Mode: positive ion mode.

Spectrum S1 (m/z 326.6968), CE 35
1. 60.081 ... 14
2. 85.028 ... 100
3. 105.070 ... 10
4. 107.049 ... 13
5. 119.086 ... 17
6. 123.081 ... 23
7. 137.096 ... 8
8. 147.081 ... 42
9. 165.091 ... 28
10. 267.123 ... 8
By mass alone: 123.081 C8H11O+, 119.086 C9H11+, 107.049 C7H7O+, 105.070 C8H9+, 85.028 C4H5O2+, 60.081 C3H10N+. Possible markers: 85.028 (the acylcarnitine marker). Formula: undetermined. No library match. Retention 6.0 min.

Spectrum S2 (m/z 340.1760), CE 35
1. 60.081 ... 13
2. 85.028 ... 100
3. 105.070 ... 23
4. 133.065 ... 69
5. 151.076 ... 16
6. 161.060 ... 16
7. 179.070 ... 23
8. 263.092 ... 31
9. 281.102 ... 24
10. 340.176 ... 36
A weak lead: CAR 10:4;O2, C17H25NO6, [M+H]+. Retention 6.0 min.
Assigned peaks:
340.176 precursor
281.102 C14H17O6+ loss of C3H9N
263.092 C14H15O5+ loss of C3H11NO
179.070 C10H11O3+
161.060 C10H9O2+
151.076 C9H11O2+
133.065 C9H9O+
105.070 C8H9+
85.028 C4H5O2+
60.081 C3H10N+

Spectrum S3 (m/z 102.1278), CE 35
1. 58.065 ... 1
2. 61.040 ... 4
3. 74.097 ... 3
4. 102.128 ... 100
Ion C6H16N+, likely [M+H]+ of C6H15N; structure open. Retention 6.0 min.

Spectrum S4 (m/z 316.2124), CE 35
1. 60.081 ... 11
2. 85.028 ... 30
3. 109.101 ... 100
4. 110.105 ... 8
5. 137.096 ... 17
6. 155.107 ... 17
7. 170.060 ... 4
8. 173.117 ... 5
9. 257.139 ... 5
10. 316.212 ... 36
A weak lead: CAR 9:1;O, C16H29NO5, [M+H]+. Retention 6.0 min.
Assigned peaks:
316.212 precursor
257.139 C13H21O5+ loss of C3H9N
173.117 C9H17O3+
155.107 C9H15O2+
137.096 C9H13O+
109.101 C8H13+
85.028 C4H5O2+
60.081 C3H10N+

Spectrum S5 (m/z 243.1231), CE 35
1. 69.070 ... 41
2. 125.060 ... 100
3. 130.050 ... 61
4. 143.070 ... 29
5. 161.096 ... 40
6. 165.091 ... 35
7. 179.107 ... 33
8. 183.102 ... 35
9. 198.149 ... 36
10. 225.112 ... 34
Mass differences fit H2O to 225.112, C2H4O2 to 183.102, CH2O2 + H2O to 179.107. By mass alone: 165.091 C10H13O2+, 143.070 C7H11O3+, 125.060 C7H9O2+, 69.070 C5H9+. Formula: undetermined. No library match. Retention 6.0 min.

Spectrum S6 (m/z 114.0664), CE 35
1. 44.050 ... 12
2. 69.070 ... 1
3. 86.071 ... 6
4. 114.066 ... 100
Ion C4H8N3O+, likely [M+H]+ of C4H7N3O; structure open. Retention 6.0 min.
Ranked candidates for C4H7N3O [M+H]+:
Creatinine, CN1CC(=O)NC1=N (36%)
none of these (64%)
Assigned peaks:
114.066 precursor
86.071 C3H8N3+ loss of CO
44.050 C2H6N+ loss of C2H2N2O

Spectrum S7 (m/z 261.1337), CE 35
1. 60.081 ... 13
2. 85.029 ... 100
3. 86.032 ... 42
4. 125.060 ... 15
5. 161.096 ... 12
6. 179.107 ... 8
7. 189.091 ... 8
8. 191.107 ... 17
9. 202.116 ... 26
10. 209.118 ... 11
Ion C12H21O6+, likely [M+H]+ of C12H20O6; structure open. Retention 6.0 min.
Assigned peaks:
189.091 C12H13O2+ loss of H8O4
179.107 C11H15O2+ loss of CH6O4
161.096 C11H13O+
125.060 C7H9O2+
85.029 C4H5O2+

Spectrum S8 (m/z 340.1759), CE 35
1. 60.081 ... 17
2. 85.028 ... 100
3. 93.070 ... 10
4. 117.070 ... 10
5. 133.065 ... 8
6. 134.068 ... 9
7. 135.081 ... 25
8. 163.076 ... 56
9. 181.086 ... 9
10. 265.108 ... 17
A weak lead: CAR 10:4;O2, C17H25NO6, [M+H]+. Retention 6.0 min.
Assigned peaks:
265.108 C14H17O5+ loss of C3H9NO
181.086 C10H13O3+
163.076 C10H11O2+
135.081 C9H11O+
133.065 C9H9O+
117.070 C9H9+
93.070 C7H9+
85.028 C4H5O2+
60.081 C3H10N+

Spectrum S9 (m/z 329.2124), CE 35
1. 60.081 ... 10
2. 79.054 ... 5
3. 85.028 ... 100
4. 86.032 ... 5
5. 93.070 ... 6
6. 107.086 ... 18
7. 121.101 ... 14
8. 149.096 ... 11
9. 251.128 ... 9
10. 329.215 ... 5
By mass alone: 149.096 C10H13O+, 121.101 C9H13+, 107.086 C8H11+, 93.070 C7H9+, 85.028 C4H5O2+, 60.081 C3H10N+. Possible markers: 85.028 (the acylcarnitine marker). Formula: undetermined. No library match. Retention 5.9 min.

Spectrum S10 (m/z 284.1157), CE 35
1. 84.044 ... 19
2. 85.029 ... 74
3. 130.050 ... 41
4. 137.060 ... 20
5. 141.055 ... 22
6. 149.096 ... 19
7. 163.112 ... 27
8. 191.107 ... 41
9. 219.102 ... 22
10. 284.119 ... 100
By mass alone: 163.112 C11H15O+, 149.096 C10H13O+, 137.060 C8H9O2+, 85.029 C4H5O2+, 84.044 C4H6NO+. Possible markers: 84.044 (glutamate or glutamine fragment). Formula: undetermined. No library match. Retention 6.0 min.

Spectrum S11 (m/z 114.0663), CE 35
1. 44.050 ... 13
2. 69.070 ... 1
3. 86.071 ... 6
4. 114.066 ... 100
Ion C4H8N3O+, likely [M+H]+ of C4H7N3O; structure open. Retention 6.0 min.
Ranked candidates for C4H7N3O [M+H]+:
Creatinine, CN1CC(=O)NC1=N (36%)
none of these (64%)
Assigned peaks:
114.066 precursor
86.071 C3H8N3+ loss of CO
44.050 C2H6N+ loss of C2H2N2O

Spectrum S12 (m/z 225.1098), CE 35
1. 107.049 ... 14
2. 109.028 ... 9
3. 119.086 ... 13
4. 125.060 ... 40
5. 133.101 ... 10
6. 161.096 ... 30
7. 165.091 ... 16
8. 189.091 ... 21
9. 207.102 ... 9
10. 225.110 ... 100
Best ion formula, uncertain: C10H18NaO4+. The call may need more than this one scan. Retention 5.9 min.
Assigned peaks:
225.110 precursor
165.091 C10H13O2+ loss of H5NaO2
133.101 C10H13+ loss of H5NaO4
125.060 C7H9O2+
119.086 C9H11+
109.028 C6H5O2+
107.049 C7H7O+

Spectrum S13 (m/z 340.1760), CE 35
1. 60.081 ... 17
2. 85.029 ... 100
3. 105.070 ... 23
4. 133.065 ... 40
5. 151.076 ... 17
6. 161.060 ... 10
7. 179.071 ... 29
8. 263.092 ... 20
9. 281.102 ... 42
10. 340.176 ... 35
A weak lead: CAR 10:4;O2, C17H25NO6, [M+H]+. Retention 5.9 min.
Assigned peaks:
340.176 precursor
281.102 C14H17O6+ loss of C3H9N
263.092 C14H15O5+ loss of C3H11NO
179.071 C10H11O3+
161.060 C10H9O2+
151.076 C9H11O2+
133.065 C9H9O+
105.070 C8H9+
85.029 C4H5O2+
60.081 C3H10N+

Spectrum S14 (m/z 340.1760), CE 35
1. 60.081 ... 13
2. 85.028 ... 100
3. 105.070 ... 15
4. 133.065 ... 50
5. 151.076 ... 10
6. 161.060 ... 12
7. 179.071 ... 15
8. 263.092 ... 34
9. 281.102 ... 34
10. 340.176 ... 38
A weak lead: CAR 10:4;O2, C17H25NO6, [M+H]+. Retention 6.0 min.
Assigned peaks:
340.176 precursor
281.102 C14H17O6+ loss of C3H9N
263.092 C14H15O5+ loss of C3H11NO
179.071 C10H11O3+
161.060 C10H9O2+
151.076 C9H11O2+
133.065 C9H9O+
105.070 C8H9+
85.028 C4H5O2+
60.081 C3H10N+

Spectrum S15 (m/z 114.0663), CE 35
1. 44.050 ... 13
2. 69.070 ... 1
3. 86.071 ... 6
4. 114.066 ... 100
Ion C4H8N3O+, likely [M+H]+ of C4H7N3O; structure open. Retention 5.9 min.
Ranked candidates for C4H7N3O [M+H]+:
Creatinine, CN1CC(=O)NC1=N (36%)
none of these (64%)
Assigned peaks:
114.066 precursor
86.071 C3H8N3+ loss of CO
44.050 C2H6N+ loss of C2H2N2O

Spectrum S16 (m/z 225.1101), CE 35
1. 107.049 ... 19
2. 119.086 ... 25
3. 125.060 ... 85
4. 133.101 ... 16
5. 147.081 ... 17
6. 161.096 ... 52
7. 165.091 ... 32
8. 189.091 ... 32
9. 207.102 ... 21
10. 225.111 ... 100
Best ion formula, uncertain: C10H18NaO4+. The call may need more than this one scan. Retention 5.9 min.
Assigned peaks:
225.111 precursor
165.091 C10H13O2+ loss of H5NaO2
147.081 C10H11O+ loss of H7NaO3
133.101 C10H13+ loss of H5NaO4
125.060 C7H9O2+
119.086 C9H11+
107.049 C7H7O+

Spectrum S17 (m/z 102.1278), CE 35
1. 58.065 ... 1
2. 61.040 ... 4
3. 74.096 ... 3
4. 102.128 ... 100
Ion C6H16N+, likely [M+H]+ of C6H15N; structure open. Retention 6.0 min.

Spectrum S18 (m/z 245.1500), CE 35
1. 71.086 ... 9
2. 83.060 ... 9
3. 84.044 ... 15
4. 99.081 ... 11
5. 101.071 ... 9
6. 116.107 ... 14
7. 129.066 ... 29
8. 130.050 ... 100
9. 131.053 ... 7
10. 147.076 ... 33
Likely hexanoylglutamine, CCCCCC(=O)NC(CCC(N)=O)C(=O)O or a close isomer (C11H20N2O4, [M+H]+). Likely class: Carboxylic acids and derivatives. Retention 5.9 min.
Ranked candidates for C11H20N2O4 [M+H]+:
hexanoylglutamine, CCCCCC(=O)NC(CCC(N)=O)C(=O)O (45%)
isocaproylglutamine, CC(C)CCC(=O)NC(CCC(N)=O)C(=O)O (29%)
none of these (26%)
Assigned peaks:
147.076 C5H11N2O3+ loss of C6H10O
130.050 C5H8NO3+
129.066 C5H9N2O2+
116.107 C6H14NO+
101.071 C4H9N2O+
99.081 C6H11O+
84.044 C4H6NO+
83.060 C4H7N2+
71.086 C5H11+

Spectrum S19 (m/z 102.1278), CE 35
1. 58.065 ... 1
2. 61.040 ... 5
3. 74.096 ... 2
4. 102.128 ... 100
Composition C6H16N+; not identified further. Retention 6.0 min.

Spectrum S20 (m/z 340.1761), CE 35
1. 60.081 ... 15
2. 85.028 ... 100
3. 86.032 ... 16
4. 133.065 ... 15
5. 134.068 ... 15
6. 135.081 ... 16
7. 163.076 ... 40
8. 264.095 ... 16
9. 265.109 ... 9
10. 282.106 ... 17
A weak lead: CAR 10:4;O2, C17H25NO6, [M+H]+. Retention 6.0 min.
Assigned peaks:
163.076 C10H11O2+
135.081 C9H11O+
133.065 C9H9O+
85.028 C4H5O2+
60.081 C3H10N+

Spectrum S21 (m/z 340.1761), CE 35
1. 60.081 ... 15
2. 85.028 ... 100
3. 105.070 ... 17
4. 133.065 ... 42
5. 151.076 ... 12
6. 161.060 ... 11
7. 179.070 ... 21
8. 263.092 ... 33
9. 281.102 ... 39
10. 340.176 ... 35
A weak lead: CAR 10:4;O2, C17H25NO6, [M+H]+. Retention 6.0 min.
Assigned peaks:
340.176 precursor
281.102 C14H17O6+ loss of C3H9N
263.092 C14H15O5+ loss of C3H11NO
179.070 C10H11O3+
161.060 C10H9O2+
151.076 C9H11O2+
133.065 C9H9O+
105.070 C8H9+
85.028 C4H5O2+
60.081 C3H10N+

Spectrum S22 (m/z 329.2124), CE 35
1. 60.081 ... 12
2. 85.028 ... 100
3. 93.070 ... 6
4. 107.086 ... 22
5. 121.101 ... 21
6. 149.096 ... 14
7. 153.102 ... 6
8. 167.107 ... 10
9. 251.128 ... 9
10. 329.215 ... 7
By mass alone: 167.107 C10H15O2+, 153.102 C8H13N2O+, 149.096 C10H13O+, 121.101 C9H13+, 107.086 C8H11+, 93.070 C7H9+, 85.028 C4H5O2+, 60.081 C3H10N+. Possible markers: 85.028 (the acylcarnitine marker). Formula: undetermined. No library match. Retention 6.0 min.

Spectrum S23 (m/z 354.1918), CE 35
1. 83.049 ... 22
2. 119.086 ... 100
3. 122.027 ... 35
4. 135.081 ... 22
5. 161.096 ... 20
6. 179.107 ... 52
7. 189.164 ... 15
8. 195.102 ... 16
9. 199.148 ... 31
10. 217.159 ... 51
Best ion formula, uncertain: C18H28NO6+. The call may need more than this one scan. Retention 6.0 min.
Assigned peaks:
217.159 C15H21O+
199.148 C15H19+
195.102 C11H15O3+
189.164 C14H21+
179.107 C11H15O2+
161.096 C11H13O+
135.081 C9H11O+
119.086 C9H11+
83.049 C5H7O+

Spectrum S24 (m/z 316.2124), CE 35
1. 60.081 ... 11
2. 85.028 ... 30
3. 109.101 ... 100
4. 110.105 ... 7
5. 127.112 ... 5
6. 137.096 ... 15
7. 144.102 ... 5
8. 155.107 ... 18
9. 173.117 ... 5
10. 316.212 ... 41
A weak lead: CAR 9:1;O, C16H29NO5, [M+H]+. Retention 5.9 min.
Assigned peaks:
316.212 precursor
173.117 C9H17O3+
155.107 C9H15O2+
144.102 C7H14NO2+
137.096 C9H13O+
127.112 C8H15O+
109.101 C8H13+
85.028 C4H5O2+
60.081 C3H10N+

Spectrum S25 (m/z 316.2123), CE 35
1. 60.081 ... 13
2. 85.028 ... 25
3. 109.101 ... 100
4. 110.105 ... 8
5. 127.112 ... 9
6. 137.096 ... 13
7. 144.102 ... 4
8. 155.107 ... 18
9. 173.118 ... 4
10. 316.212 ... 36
A weak lead: CAR 9:1;O, C16H29NO5, [M+H]+. Retention 5.9 min.
Assigned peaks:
316.212 precursor
173.118 C9H17O3+
155.107 C9H15O2+
144.102 C7H14NO2+
137.096 C9H13O+
127.112 C8H15O+
109.101 C8H13+
85.028 C4H5O2+
60.081 C3H10N+

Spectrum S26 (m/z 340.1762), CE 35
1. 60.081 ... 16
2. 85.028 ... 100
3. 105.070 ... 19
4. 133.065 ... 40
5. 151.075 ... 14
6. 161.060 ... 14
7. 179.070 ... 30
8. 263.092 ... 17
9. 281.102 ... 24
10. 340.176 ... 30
A weak lead: CAR 10:4;O2, C17H25NO6, [M+H]+. Retention 5.9 min.
Assigned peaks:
340.176 precursor
281.102 C14H17O6+ loss of C3H9N
263.092 C14H15O5+ loss of C3H11NO
179.070 C10H11O3+
161.060 C10H9O2+
151.075 C9H11O2+
133.065 C9H9O+
105.070 C8H9+
85.028 C4H5O2+
60.081 C3H10N+

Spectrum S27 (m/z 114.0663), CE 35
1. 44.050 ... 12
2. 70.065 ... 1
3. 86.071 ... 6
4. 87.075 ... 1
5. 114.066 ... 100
Ion C4H8N3O+, likely [M+H]+ of C4H7N3O; structure open. Retention 6.1 min.
Ranked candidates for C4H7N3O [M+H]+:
Creatinine, Cn1cc(O)nc1N (19%)
none of these (81%)
Assigned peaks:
114.066 precursor
86.071 C3H8N3+ loss of CO
44.050 C2H6N+ loss of C2H2N2O

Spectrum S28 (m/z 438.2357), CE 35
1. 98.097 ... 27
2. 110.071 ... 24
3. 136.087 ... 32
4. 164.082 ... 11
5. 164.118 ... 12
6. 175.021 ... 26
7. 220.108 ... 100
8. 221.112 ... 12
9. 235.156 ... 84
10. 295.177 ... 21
Mass differences fit C8H13NO5 to 235.156. By mass alone: 164.118 C9H14N3+, 136.087 C7H10N3+, 110.071 C5H8N3+, 98.097 C6H12N+. Possible markers: 110.071 (histidine immonium). Formula: undetermined. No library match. Retention 6.0 min.

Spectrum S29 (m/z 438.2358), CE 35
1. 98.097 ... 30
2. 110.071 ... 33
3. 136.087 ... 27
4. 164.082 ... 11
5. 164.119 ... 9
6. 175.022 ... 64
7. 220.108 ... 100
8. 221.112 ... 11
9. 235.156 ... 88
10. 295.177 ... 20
Mass differences fit C8H13NO5 to 235.156. By mass alone: 164.119 C9H14N3+, 136.087 C7H10N3+, 110.071 C5H8N3+, 98.097 C6H12N+. Possible markers: 110.071 (histidine immonium). Formula: undetermined. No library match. Retention 6.0 min.

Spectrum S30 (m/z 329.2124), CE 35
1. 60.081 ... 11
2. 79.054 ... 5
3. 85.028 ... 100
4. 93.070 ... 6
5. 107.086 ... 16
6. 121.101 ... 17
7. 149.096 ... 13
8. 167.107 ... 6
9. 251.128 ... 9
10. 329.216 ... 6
By mass alone: 167.107 C10H15O2+, 149.096 C10H13O+, 121.101 C9H13+, 107.086 C8H11+, 93.070 C7H9+, 85.028 C4H5O2+, 79.054 C6H7+, 60.081 C3H10N+. Possible markers: 85.028 (the acylcarnitine marker). Formula: undetermined. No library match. Retention 5.9 min.

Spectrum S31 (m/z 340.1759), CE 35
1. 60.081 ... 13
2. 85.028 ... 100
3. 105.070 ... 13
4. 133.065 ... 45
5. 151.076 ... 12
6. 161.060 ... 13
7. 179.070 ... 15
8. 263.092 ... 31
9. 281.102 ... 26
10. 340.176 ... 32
A weak lead: CAR 10:4;O2, C17H25NO6, [M+H]+. Retention 6.0 min.
Assigned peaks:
340.176 precursor
281.102 C14H17O6+ loss of C3H9N
263.092 C14H15O5+ loss of C3H11NO
179.070 C10H11O3+
161.060 C10H9O2+
151.076 C9H11O2+
133.065 C9H9O+
105.070 C8H9+
85.028 C4H5O2+
60.081 C3H10N+

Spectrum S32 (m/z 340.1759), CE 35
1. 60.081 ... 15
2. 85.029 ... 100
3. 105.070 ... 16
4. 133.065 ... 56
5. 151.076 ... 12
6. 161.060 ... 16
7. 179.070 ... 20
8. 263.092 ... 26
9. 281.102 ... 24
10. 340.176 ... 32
A weak lead: CAR 10:4;O2, C17H25NO6, [M+H]+. Retention 6.0 min.
Assigned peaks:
340.176 precursor
281.102 C14H17O6+ loss of C3H9N
263.092 C14H15O5+ loss of C3H11NO
179.070 C10H11O3+
161.060 C10H9O2+
151.076 C9H11O2+
133.065 C9H9O+
105.070 C8H9+
85.029 C4H5O2+
60.081 C3H10N+

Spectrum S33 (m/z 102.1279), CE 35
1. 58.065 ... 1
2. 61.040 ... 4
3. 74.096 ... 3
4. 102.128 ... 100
Composition C6H16N+; not identified further. Retention 6.0 min.

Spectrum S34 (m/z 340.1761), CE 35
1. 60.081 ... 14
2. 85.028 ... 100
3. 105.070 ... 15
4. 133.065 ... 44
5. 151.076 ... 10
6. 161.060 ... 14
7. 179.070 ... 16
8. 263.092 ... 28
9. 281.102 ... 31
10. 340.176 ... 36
A weak lead: CAR 10:4;O2, C17H25NO6, [M+H]+. Retention 6.0 min.
Assigned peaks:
340.176 precursor
281.102 C14H17O6+ loss of C3H9N
263.092 C14H15O5+ loss of C3H11NO
179.070 C10H11O3+
161.060 C10H9O2+
151.076 C9H11O2+
133.065 C9H9O+
105.070 C8H9+
85.028 C4H5O2+
60.081 C3H10N+

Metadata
Instrument: Thermo Orbitrap Exploris 480
This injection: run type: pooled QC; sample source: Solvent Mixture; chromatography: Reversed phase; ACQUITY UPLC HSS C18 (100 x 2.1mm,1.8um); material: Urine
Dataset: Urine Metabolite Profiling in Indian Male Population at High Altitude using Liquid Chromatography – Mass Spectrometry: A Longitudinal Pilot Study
